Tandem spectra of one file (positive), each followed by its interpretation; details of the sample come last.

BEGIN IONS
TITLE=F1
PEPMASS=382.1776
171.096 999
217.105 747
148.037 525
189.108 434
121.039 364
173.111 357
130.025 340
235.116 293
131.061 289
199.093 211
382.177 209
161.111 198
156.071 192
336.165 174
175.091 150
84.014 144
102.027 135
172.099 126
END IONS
Fragments with one fitting formula: 131.061 C8H7N2+. No confident formula. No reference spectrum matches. Retention 3.1 min.

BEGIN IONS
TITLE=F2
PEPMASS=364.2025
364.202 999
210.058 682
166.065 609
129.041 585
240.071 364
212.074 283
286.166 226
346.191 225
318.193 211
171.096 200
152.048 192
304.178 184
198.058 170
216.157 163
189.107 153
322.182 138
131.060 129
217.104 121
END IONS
Mass differences fit H2O to 346.191. Fragments with one fitting formula: 131.060 C8H7N2+. No confident formula. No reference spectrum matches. Retention 3.2 min.

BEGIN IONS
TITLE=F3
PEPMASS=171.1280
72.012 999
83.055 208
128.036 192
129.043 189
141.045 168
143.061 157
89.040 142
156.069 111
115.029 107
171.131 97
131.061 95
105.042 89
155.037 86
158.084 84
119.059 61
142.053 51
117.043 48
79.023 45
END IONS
No confident formula. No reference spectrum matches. Retention 3.2 min.

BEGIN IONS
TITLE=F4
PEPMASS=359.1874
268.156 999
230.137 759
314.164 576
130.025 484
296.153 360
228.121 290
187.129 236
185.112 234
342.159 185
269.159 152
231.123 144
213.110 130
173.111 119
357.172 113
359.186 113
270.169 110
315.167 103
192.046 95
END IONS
Tentative composition C21H27O5+. This scan alone may not settle the call. Some main peaks are unassigned, so the spectrum may be mixed. Retention 3.3 min.

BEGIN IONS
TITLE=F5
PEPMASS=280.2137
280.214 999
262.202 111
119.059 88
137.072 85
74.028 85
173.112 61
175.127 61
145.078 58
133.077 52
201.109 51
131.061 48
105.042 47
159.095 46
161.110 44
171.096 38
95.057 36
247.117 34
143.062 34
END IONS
Mass differences fit H2O to 262.202. Fragments with one fitting formula: 133.077 C8H9N2+. No confident formula. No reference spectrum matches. Retention 3.4 min.

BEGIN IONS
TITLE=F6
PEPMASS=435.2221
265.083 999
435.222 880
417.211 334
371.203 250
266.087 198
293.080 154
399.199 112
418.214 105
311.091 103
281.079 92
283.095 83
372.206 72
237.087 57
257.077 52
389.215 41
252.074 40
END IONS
Mass differences fit H2O to 417.211, 2 H2O to 399.199. Tentative formulas, best first: C19H32N4NaO6+ (66% of fragment height). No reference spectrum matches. Retention 3.4 min.

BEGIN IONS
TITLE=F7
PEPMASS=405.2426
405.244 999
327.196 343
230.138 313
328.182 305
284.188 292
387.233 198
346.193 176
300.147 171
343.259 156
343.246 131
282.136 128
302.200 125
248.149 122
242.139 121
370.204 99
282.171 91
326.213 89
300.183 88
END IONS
Mass differences fit H2O + NH3 to 370.204, C6H6 to 327.196. Tentative formulas, best first: C19H37N2O5S+ (71% of fragment height). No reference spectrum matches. Retention 3.5 min.

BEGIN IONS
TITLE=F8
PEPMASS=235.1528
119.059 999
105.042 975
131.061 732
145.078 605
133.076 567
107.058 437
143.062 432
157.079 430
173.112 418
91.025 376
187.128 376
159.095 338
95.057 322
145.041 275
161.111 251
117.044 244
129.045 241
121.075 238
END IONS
No confident formula. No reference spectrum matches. Retention 3.5 min.

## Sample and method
Organism: Russula americana or rhodocephala
Instrument: impact HD
Study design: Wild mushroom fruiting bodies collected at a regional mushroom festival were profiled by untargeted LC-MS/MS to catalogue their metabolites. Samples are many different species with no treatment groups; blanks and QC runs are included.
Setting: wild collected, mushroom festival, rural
Extract: methanol
Material: mushroom fruiting body tissue
Study: Mount Pisgah Mushrooms 2019 Samples
MassIVE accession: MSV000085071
